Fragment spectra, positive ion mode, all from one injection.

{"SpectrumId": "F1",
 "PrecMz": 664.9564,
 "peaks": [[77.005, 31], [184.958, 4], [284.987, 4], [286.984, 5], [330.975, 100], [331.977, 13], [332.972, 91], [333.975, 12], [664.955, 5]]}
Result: Likely inorganic or metal-containing ion. It comes off at 7.8 min.

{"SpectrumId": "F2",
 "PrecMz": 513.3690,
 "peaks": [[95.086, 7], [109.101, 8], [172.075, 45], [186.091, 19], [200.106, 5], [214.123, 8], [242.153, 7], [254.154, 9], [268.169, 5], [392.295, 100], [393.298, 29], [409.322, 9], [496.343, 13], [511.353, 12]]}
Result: Ranked ion formulas (unconfirmed): C31H49N2O4+ (97% of fragment height). Under C31H49N2O4+: peaks explained: 496.343 C31H46NO4+, 409.322 C27H41N2O+, 392.295 C27H38NO+, 268.169 C18H22NO+, 254.154 C17H20NO+, 242.153 C16H20NO+, 214.123 C14H16NO+, 200.106 C13H14NO+, 186.091 C12H12NO+, 172.075 C11H10NO+, 109.101 C8H13+, 95.086 C7H11+. Precursor loses NH3 to 496.343. It comes off at 7.8 min.

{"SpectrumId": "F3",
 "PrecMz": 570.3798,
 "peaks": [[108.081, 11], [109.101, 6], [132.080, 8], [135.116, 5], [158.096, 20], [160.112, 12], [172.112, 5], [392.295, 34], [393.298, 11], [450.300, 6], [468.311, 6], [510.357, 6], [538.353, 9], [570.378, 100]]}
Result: Ranked ion formulas (unconfirmed): C34H52NO6+ (100% of fragment height). Precursor loses CH4O to 538.353, C2H4O2 to 510.357. Small ions: 172.112 C12H14N+, 160.112 C11H14N+, 158.096 C11H12N+, 132.080 C9H10N+, 109.101 C8H13+, 108.081 C7H10N+. It comes off at 8.1 min.

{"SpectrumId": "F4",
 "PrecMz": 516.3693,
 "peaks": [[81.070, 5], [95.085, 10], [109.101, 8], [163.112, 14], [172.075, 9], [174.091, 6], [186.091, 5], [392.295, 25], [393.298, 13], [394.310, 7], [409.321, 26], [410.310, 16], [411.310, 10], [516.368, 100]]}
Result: Small ions: 109.101 C8H13+, 95.085 C7H11+, 81.070 C6H9+. It comes off at 8.1 min.

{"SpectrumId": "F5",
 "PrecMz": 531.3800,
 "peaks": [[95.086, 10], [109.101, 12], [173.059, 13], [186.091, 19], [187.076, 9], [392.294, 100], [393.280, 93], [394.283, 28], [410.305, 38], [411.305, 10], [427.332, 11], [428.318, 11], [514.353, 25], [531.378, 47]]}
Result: Precursor loses NH3 to 514.353. Small ions: 109.101 C8H13+, 95.086 C7H11+. It comes off at 8.1 min.

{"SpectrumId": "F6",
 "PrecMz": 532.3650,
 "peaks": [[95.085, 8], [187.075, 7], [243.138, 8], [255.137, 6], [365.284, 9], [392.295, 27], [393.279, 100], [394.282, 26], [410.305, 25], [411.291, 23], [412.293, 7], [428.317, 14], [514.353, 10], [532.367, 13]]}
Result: Small ions: 95.085 C7H11+. It comes off at 8.2 min.

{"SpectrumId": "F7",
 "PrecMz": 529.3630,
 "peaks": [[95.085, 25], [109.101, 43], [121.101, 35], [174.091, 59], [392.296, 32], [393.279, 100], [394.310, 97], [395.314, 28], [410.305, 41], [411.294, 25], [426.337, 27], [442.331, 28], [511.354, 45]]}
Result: Ranked ion formulas (unconfirmed): C31H49N2O5+ (100% of fragment height). Top candidate: [M+H]+ of C31H48N2O5. Under C31H49N2O5+: assigned ions: 511.354 C31H47N2O4+, 442.331 C28H44NO3+, 426.337 C28H44NO2+, 410.305 C27H40NO2+, 394.310 C27H40NO+, 393.279 C27H37O2+, 392.296 C27H38NO+, 174.091 C11H12NO+, 109.101 C8H13+, 95.085 C7H11+. Precursor loses H2O to 511.354. It comes off at 8.3 min.

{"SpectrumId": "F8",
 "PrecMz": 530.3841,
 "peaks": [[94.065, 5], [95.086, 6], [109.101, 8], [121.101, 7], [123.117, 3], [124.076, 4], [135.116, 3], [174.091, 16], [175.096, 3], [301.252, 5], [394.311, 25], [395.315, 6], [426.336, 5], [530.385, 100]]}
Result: Likely formula C32H51NO5 ([M+H]+, ion C32H52NO5+). It comes off at 8.4 min.
Chance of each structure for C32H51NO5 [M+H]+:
- CCC1(C)CCCC2(C)C1CCC1(C)C2CC(OC(=O)CC(C)O)C2(C)C3=C(C(C)NC3=O)C(OC)CC12 (in silico) 0.10
- something else 0.90
Peaks:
- 94.065: C6H8N+
- 95.086: C7H11+
- 109.101: C8H13+
- 124.076: C7H10NO+
- 174.091: C11H12NO+
- 301.252: C21H33O+
- 394.311: C27H40NO+
- 426.336: C28H44NO2+
- 530.385: precursor

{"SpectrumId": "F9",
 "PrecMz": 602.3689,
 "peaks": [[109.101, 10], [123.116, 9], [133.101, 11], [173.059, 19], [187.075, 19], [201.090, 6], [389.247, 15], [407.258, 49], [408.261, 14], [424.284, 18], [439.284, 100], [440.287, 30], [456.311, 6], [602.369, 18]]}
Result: Small ions: 133.101 C10H13+, 109.101 C8H13+. It comes off at 8.4 min.

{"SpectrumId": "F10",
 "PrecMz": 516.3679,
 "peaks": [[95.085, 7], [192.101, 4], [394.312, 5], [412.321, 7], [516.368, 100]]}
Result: Tentative composition C31H50NO5+. It comes off at 8.5 min.
Peaks:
- 95.085: C7H11+
- 192.101: C11H14NO2+
- 394.312: C27H40NO+
- 412.321: C27H42NO2+
- 516.368: precursor

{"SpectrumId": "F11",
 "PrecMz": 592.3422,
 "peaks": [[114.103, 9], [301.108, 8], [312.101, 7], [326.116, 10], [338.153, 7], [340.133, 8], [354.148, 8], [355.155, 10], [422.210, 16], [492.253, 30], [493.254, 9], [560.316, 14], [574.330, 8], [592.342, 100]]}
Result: Ranked ion formulas (unconfirmed): C39H46NO4+ (100% of fragment height). Under C39H46NO4+: peaks explained: 574.330 C39H44NO3+, 560.316 C38H42NO3+, 492.253 C33H34NO3+, 422.210 C29H28NO2+, 354.148 C24H20NO2+, 340.133 C23H18NO2+, 338.153 C24H20NO+, 326.116 C22H16NO2+, 312.101 C21H14NO2+. Precursor loses H2O to 574.330, CH4O to 560.316. It comes off at 8.6 min.

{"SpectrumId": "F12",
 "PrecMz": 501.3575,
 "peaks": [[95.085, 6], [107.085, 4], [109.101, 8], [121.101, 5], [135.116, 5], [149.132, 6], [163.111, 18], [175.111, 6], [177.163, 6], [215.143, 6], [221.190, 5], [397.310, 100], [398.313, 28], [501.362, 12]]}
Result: Likely formula C31H48O5 ([M+H]+, ion C31H49O5+). It comes off at 8.8 min.
Peaks:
- 95.085: C7H11+
- 107.085: C8H11+
- 109.101: C8H13+
- 149.132: C11H17+
- 163.111: C11H15O+
- 175.111: C12H15O+
- 177.163: C13H21+
- 215.143: C15H19O+
- 221.190: C15H25O+
- 397.310: C27H41O2+

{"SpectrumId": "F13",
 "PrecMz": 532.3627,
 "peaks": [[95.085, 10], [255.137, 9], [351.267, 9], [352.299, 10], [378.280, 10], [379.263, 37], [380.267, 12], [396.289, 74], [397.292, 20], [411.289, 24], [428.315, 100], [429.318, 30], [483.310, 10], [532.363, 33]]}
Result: Precursor loses C6H12O6 to 352.299. Small ions: 95.085 C7H11+. It comes off at 9.2 min.

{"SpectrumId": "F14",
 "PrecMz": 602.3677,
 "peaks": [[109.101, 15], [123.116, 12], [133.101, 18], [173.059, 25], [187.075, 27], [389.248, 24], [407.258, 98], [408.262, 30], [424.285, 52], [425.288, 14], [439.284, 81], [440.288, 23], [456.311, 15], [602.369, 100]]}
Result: Ranked ion formulas (unconfirmed): C34H52NO8+ (95% of fragment height). Precursor loses C6H10O4 to 456.311. Small ions: 133.101 C10H13+, 109.101 C8H13+. It comes off at 9.2 min.

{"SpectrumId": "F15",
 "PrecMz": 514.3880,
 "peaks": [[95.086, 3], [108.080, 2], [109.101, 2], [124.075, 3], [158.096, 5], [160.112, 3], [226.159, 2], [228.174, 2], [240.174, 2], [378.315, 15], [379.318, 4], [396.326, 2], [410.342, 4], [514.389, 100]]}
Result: Likely formula C32H51NO4 ([M+H]+, ion C32H52NO4+). It comes off at 9.3 min.
Peaks:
- 95.086: C7H11+
- 108.080: C7H10N+
- 109.101: C8H13+
- 124.075: C7H10NO+
- 158.096: C11H12N+
- 160.112: C11H14N+
- 226.159: C16H20N+
- 228.174: C16H22N+
- 240.174: C17H22N+
- 378.315: C27H40N+
- 396.326: C27H42NO+
- 410.342: C28H44NO+
- 514.389: precursor

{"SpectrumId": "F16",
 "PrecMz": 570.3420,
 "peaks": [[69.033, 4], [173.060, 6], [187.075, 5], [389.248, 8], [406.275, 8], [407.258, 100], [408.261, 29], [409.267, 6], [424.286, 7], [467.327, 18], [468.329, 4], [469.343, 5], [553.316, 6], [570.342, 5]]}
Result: Not annotated. It comes off at 9.5 min.

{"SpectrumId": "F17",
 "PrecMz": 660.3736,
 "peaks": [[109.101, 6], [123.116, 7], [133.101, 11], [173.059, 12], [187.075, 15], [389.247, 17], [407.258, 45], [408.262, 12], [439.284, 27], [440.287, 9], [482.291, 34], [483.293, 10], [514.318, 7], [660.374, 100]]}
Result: Ranked ion formulas (unconfirmed): C36H54NO10+ (100% of fragment height). Precursor loses C6H10O4 to 514.318. Small ions: 133.101 C10H13+, 109.101 C8H13+. It comes off at 9.7 min.

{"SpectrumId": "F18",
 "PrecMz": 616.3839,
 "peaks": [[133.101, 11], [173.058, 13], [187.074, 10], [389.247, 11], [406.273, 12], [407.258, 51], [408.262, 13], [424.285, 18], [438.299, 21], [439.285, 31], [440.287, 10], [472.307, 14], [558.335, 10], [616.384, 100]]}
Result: Small ions: 133.101 C10H13+. It comes off at 9.7 min.

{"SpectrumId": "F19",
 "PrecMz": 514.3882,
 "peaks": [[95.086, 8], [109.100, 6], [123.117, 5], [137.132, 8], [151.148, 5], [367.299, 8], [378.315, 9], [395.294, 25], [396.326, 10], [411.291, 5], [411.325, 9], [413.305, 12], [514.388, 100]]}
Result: Tentative composition C32H52NO4+. It comes off at 9.8 min.
Peaks:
- 95.086: C7H11+
- 109.100: C8H13+
- 367.299: C26H39O+
- 378.315: C27H40N+
- 395.294: C27H39O2+
- 396.326: C27H42NO+
- 411.325: C28H43O2+
- 413.305: C27H41O3+
- 514.388: precursor

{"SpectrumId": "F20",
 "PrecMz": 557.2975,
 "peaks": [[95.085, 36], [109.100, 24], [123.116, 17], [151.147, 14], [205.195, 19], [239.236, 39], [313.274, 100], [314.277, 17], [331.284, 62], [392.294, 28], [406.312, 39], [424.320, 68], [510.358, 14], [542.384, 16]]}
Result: Tentatively the lipid SQMG 16:0 (C25H48O11S, [M+H]+). It comes off at 9.9 min.
Peaks:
- 95.085: C7H11+
- 109.100: C8H13+
- 239.236: C16H31O+
- 313.274: C19H37O3+
- 331.284: C19H39O4+

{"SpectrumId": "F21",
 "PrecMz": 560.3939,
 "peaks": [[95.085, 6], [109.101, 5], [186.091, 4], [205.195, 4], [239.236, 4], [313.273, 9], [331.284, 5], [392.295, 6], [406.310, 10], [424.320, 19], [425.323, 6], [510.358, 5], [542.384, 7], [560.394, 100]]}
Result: Precursor loses H2O to 542.384. Small ions: 109.101 C8H13+, 95.085 C7H11+. It comes off at 9.9 min.

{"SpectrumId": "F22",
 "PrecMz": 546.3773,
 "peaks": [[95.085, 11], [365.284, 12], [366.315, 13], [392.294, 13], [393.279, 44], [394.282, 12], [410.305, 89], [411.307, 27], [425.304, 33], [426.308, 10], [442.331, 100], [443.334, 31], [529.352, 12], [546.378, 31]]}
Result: Likely formula C32H51NO6 ([M+H]+, ion C32H52NO6+). This scan alone may not settle the call. It comes off at 9.9 min.
Peaks:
- 95.085: C7H11+
- 365.284: C26H37O+
- 366.315: C26H40N+
- 410.305: C27H40NO2+
- 425.304: C28H41O3+
- 442.331: C28H44NO3+
- 529.352: C32H49O6+ loss of NH3
- 546.378: precursor

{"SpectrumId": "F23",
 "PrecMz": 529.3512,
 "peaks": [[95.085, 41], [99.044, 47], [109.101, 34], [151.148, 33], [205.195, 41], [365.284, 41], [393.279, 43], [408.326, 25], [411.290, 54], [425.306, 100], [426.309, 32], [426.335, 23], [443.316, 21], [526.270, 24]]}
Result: Likely formula C32H48O6 ([M+H]+, ion C32H49O6+). It comes off at 10.0 min.
Chance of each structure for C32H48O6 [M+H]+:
- CCC1(C)CCCC2(C)C1CCC1(C)C2CC(OC(=O)CC(C)O)C2(C)C3=C(C=CC12)C(C)(OC)OC3=O (in silico) 0.08
- CCC(O)CC(=O)OC1CC2C3(C)CCCC(C)(CC)C3CCC2(C)C2C=CC3=C(C(=O)OC3(C)O)C12C 0.05
- something else 0.87
Peaks:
- 95.085: C7H11+
- 99.044: C5H7O2+
- 109.101: C8H13+
- 365.284: C26H37O+
- 393.279: C27H37O2+
- 411.290: C27H39O3+
- 425.306: C28H41O3+
- 443.316: C28H43O4+ loss of C4H6O2

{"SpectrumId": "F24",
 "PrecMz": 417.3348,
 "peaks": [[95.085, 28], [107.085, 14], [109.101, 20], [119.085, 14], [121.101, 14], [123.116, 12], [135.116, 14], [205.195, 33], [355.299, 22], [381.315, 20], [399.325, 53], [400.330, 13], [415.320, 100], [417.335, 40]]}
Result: Ion formula C27H45O3+; adduct and structure open. It comes off at 10.0 min.
Peaks:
- 95.085: C7H11+
- 107.085: C8H11+
- 109.101: C8H13+
- 119.085: C9H11+
- 355.299: C25H39O+ loss of C2H6O2
- 381.315: C27H41O+ loss of 2 H2O
- 399.325: C27H43O2+ loss of H2O
- 417.335: precursor

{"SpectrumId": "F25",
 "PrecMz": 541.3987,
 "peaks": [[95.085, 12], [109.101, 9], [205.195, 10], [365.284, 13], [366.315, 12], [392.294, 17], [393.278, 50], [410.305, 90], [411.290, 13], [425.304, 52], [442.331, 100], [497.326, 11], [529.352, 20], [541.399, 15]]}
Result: Ranked ion formulas (unconfirmed): C33H53N2O4+ (91% of fragment height). Small ions: 109.101 C8H13+, 95.085 C7H11+. It comes off at 10.0 min.

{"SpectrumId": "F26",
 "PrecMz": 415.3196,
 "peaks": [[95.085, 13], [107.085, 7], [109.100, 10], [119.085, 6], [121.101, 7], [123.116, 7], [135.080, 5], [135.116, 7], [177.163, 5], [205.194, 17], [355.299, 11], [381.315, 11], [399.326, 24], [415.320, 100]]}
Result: Ion formula C27H43O3+; adduct and structure open. It comes off at 10.0 min.
Peaks:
- 95.085: C7H11+
- 107.085: C8H11+
- 109.100: C8H13+
- 119.085: C9H11+
- 135.080: C9H11O+
- 177.163: C13H21+
- 355.299: C25H39O+ loss of C2H4O2
- 415.320: precursor

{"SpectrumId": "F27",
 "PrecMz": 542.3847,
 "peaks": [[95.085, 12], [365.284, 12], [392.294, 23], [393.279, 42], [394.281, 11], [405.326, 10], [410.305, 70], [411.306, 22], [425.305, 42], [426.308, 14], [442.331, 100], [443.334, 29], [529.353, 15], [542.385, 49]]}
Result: Small ions: 95.085 C7H11+. It comes off at 10.1 min.

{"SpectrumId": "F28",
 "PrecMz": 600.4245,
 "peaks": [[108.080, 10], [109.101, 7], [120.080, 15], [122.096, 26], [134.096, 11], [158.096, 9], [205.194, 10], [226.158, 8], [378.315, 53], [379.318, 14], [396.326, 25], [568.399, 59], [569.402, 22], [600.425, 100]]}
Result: Ranked ion formulas (unconfirmed): C36H58NO6+ (100% of fragment height). Precursor loses CH4O to 568.399. Small ions: 158.096 C11H12N+, 134.096 C9H12N+, 122.096 C8H12N+, 120.080 C8H10N+, 109.101 C8H13+. Possible markers: 120.080 (phenylalanine immonium). It comes off at 10.1 min.

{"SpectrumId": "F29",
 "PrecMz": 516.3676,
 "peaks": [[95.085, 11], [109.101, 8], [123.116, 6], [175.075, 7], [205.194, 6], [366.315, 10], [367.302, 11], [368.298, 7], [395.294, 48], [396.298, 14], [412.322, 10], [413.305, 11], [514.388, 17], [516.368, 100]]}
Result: Tentative composition C31H50NO5+. It comes off at 10.1 min.
Peaks:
- 95.085: C7H11+
- 109.101: C8H13+
- 175.075: C11H11O2+
- 366.315: C26H40N+
- 395.294: C27H39O2+
- 412.322: C27H42NO2+
- 413.305: C27H41O3+
- 516.368: precursor

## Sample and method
Source: Mycale (sponge)
Study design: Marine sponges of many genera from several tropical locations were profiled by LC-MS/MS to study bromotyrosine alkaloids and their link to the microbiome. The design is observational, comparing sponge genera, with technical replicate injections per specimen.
Preparation in this study: Freeze-dried sponge tissue extracted in dichloromethane-methanol 1:1, resuspended in methanol; C18 reversed-phase UPLC, Bruker ImpactII Qq-TOF, positive ESI, data-dependent MS/MS.
Sample: material: frozen sponge tissue; extract: dichloromethane-methanol (1:1); setting: Solomon Islands; method: C18 reversed phase, positive ESI, Bruker ImpactII Qq-TOF
Study: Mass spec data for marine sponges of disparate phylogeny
Keywords: Marine sponge, Natural products
